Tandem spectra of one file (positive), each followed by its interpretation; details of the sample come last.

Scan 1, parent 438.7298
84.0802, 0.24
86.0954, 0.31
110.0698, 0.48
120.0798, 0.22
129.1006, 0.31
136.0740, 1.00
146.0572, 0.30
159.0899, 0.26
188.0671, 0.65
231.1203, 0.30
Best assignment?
Fragments with one fitting formula: 84.0802 C5H10N+. Possible markers: 84.0802 (lysine or pipecolate immonium). Eluted at 3.6 min.

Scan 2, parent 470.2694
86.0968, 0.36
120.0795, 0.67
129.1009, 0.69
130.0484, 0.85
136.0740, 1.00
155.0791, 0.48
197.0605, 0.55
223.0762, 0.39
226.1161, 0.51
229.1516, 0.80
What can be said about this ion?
Fragments with one fitting formula: 86.0968 C5H12N+. Possible markers: 86.0968 (leucine or isoleucine immonium). Eluted at 3.6 min.

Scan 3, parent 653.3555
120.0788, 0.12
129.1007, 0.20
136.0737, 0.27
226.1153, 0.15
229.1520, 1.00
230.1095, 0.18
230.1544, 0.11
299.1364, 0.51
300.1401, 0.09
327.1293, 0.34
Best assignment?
No annotation. Eluted at 3.6 min.

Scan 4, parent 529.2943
120.0808, 0.96
129.1022, 0.57
136.0758, 1.00 C8H10NO+
165.0550, 0.39 C9H9O3+
182.0813, 0.43 C9H12NO3+
183.1491, 0.32 C10H19N2O+
244.1292, 0.22
247.1080, 0.19 C13H15N2O3+
292.1299, 0.23 C16H20O5+•
293.1140, 0.20 C14H17N2O5+
Annotation?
Tentative composition C26H45N2O7S+. The call may need more than this one scan. (p = 0.55). Eluted at 3.6 min.

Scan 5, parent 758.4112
166.0865, 0.18 C9H12NO2+
217.1337, 0.16 C13H17N2O+
227.1031, 0.21
245.1278, 0.12 C14H17N2O2+
268.1659, 0.11 C13H22N3O3+
344.1826, 1.00
345.1856, 0.19
588.3046, 0.38
589.3078, 0.14
758.4107, 0.11 C37H56N7O10+ (precursor)
Identity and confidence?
C37H56N7O10+; most likely C37H55N7O10 as [M+H]+. No structure assigned. (p = 0.85). Eluted at 3.7 min.
Possible structures for C37H55N7O10 [M+H]+ (probability): CC(NC(=O)C(N)C(C)C)C(=O)N1CCCC1C(=O)NC(Cc1ccccc1)C(=O)N1CCCC1C(=O)NC(CCC(=O)O)C(=O)NC(C(=O)O)C(C)C (in silico) (0.22); other (0.78)

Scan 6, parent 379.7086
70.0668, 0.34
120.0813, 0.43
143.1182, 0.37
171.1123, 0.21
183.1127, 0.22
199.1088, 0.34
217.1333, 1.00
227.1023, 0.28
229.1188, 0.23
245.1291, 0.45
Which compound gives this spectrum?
Fragments with one fitting formula: 143.1182 C7H15N2O+. Eluted at 3.7 min.

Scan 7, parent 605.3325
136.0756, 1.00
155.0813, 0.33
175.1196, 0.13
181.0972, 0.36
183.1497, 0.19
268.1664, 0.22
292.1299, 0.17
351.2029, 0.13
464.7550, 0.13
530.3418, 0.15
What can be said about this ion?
Fragments with one fitting formula: 155.0813 C7H11N2O2+, 136.0756 C8H10NO+. Possible markers: 136.0756 (tyrosine immonium). Eluted at 3.7 min.

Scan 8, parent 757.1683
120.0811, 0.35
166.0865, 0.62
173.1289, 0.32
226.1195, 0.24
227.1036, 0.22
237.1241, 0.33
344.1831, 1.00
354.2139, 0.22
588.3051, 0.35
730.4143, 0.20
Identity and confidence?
Unassigned. Eluted at 3.7 min.

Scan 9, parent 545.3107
143.1178, 0.29 C7H15N2O+
159.0921, 0.48 C10H11N2+
199.1080, 0.25 C9H15N2O3+
204.1344, 0.31 C8H18N3O3+
217.1341, 1.00 C13H17N2O+
227.1031, 0.76
245.1293, 0.39 C14H17N2O2+
326.1722, 0.53
351.2037, 0.46
460.7499, 0.26
Annotation?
C27H41N6O6+; most likely C27H40N6O6 as [M+H]+. No structure assigned. A better scan would help confirm this. (p = 0.76). Eluted at 3.7 min.
Possible structures for C27H40N6O6 [M+H]+ (probability): CC(C)CC(NC(=O)C(NC(=O)C(CCC(N)=O)NC(=O)C(N)Cc1c[nH]c2ccccc12)C(C)C)C(=O)O (in silico) (0.09); CCC(C)C(NC(=O)C(NC(=O)C(CCC(N)=O)NC(=O)C(N)Cc1c[nH]c2ccccc12)C(C)C)C(=O)O (in silico) (0.05); other (0.86)

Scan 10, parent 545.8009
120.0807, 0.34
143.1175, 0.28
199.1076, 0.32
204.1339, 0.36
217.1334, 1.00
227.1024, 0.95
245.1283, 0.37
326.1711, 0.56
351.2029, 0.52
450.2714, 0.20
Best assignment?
No annotation. Eluted at 3.7 min.

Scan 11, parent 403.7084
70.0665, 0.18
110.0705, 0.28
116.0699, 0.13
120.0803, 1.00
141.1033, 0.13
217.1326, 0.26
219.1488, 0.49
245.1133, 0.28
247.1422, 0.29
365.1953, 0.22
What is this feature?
Fragments with one fitting formula: 116.0699 C5H10NO2+, 110.0705 C5H8N3+. Possible markers: 110.0705 (histidine immonium). Eluted at 3.7 min.

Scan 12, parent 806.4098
217.1334, 0.16 C13H17N2O+
245.1132, 1.00
246.1166, 0.11
247.1431, 0.10 C14H19N2O2+
318.1819, 0.10
392.1824, 0.09
489.2348, 0.35 C24H33N4O7+
490.2381, 0.10
560.2725, 0.13
806.4097, 0.12 C41H56N7O10+ (precursor)
Annotation?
[M+H]+ of C41H55N7O10; a weak lead is CC(NC(=O)C(NC(=O)C(N)Cc1ccccc1)C(C)C)C(=O)N1CCCC1C(=O)NC(Cc1ccccc1)C(=O)N1CCCC1C(=O)NC(CCC(=O)O)C(=O)O or something close to it. (p = 0.60). Eluted at 3.7 min.
Possible structures for C41H55N7O10 [M+H]+ (probability): CC(NC(=O)C(NC(=O)C(N)Cc1ccccc1)C(C)C)C(=O)N1CCCC1C(=O)NC(Cc1ccccc1)C(=O)N1CCCC1C(=O)NC(CCC(=O)O)C(=O)O (0.60); other (0.40)

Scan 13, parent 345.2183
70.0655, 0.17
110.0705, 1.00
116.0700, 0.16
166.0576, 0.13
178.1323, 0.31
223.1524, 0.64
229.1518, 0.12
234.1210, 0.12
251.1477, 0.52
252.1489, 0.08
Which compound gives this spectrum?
Likely magnesium adduct ion: MgC13H34N2O5Na+. (p = 0.51). Eluted at 3.7 min.

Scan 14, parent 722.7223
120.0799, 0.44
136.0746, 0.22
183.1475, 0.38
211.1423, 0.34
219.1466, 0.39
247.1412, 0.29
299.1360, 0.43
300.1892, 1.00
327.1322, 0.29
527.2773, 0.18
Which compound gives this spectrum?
Unknown. Eluted at 3.7 min.

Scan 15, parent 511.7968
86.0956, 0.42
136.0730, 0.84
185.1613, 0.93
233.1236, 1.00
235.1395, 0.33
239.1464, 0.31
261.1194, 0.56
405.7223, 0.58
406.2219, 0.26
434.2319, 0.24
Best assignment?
Fragments with one fitting formula: 86.0956 C5H12N+. Possible markers: 86.0956 (leucine or isoleucine immonium). Eluted at 3.8 min.

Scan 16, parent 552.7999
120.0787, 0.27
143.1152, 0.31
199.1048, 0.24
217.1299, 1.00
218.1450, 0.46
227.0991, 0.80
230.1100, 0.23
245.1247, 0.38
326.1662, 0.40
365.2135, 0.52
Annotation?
Not annotated. Eluted at 3.8 min.

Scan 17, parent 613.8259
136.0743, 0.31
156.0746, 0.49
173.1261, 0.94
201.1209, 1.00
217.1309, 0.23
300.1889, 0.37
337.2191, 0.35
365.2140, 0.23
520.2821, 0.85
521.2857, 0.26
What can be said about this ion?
No confident match or formula. Eluted at 3.8 min.

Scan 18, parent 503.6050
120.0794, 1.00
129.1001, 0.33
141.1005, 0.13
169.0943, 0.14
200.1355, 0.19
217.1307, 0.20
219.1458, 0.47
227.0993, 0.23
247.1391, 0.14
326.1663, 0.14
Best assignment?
Unassigned. Eluted at 3.8 min.

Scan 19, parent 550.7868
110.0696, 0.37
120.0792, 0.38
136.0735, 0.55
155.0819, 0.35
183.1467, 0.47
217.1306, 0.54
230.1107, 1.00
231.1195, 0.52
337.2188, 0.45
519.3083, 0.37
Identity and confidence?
Unassigned. Eluted at 3.8 min.

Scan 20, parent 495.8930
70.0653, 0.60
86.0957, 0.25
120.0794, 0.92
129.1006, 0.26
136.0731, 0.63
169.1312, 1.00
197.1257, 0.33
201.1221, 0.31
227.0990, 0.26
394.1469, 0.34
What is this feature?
Fragments with one fitting formula: 86.0957 C5H12N+, 70.0653 C4H8N+. Possible markers: 86.0957 (leucine or isoleucine immonium), 70.0653 (proline immonium). Eluted at 3.9 min.

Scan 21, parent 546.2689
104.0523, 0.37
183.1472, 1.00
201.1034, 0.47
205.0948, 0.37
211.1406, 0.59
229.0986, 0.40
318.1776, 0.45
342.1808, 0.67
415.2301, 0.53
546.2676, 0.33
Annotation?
Unassigned. Eluted at 3.9 min.

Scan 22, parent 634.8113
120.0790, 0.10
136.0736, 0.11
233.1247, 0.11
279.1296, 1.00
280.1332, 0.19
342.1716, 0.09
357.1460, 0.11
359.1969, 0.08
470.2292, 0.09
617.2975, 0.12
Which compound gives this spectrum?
Unassigned. Eluted at 3.9 min.

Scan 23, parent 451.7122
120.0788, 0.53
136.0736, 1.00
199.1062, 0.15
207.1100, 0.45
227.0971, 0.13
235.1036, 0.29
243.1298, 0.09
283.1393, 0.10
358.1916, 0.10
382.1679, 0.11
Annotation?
Unassigned. Eluted at 4.0 min.

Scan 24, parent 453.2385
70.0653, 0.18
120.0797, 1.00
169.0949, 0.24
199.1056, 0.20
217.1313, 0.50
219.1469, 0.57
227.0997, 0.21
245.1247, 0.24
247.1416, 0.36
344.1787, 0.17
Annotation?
Fragments with one fitting formula: 70.0653 C4H8N+. Possible markers: 70.0653 (proline immonium). Eluted at 4.1 min.

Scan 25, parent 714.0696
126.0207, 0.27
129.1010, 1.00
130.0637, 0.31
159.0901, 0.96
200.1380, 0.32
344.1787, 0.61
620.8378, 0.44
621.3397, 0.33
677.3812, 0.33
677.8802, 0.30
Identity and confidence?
Not annotated. Eluted at 4.1 min.

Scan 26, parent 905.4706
217.1314, 0.12
227.1007, 0.16
245.1264, 0.11
344.1790, 1.00
345.1817, 0.17
562.2978, 0.12
588.2983, 0.57 C24H42N7O10+
589.3016, 0.20
659.3354, 0.17
905.4698, 0.27 C46H65N8O11+ (precursor)
Which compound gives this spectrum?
[M+H]+ of C46H64N8O11; a weak lead is CC(NC(=O)C(NC(=O)C(N)Cc1ccccc1)C(C)C)C(=O)N1CCCC1C(=O)NC(Cc1ccccc1)C(=O)N1CCCC1C(=O)NC(CCC(=O)O)C(=O)NC(C(=O)O)C(C)C or something close to it. (p = 0.65). Eluted at 4.1 min.
Possible structures for C46H64N8O11 [M+H]+ (probability): CC(NC(=O)C(NC(=O)C(N)Cc1ccccc1)C(C)C)C(=O)N1CCCC1C(=O)NC(Cc1ccccc1)C(=O)N1CCCC1C(=O)NC(CCC(=O)O)C(=O)NC(C(=O)O)C(C)C (0.65); other (0.35)

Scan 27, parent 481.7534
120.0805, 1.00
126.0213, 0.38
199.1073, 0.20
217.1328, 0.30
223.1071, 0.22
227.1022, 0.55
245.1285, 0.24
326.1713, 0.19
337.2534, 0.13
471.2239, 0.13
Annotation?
Not annotated. Eluted at 4.1 min.

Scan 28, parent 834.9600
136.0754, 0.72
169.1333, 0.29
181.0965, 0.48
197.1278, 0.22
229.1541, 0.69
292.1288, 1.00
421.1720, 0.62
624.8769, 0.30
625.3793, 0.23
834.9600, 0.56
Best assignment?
Fragments with one fitting formula: 169.1333 C9H17N2O+. Eluted at 4.1 min.

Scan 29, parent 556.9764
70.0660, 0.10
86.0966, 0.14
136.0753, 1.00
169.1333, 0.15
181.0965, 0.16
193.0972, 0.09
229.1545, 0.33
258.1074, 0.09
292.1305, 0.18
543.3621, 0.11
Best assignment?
Fragments with one fitting formula: 169.1333 C9H17N2O+, 86.0966 C5H12N+. Eluted at 4.1 min.

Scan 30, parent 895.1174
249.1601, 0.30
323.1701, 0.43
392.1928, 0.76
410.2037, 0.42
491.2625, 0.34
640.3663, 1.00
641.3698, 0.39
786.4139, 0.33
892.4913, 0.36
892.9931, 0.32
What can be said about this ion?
No confident match or formula. Eluted at 4.1 min.

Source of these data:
Sample origin: Mus musculus
Acquired on: impact
Preparation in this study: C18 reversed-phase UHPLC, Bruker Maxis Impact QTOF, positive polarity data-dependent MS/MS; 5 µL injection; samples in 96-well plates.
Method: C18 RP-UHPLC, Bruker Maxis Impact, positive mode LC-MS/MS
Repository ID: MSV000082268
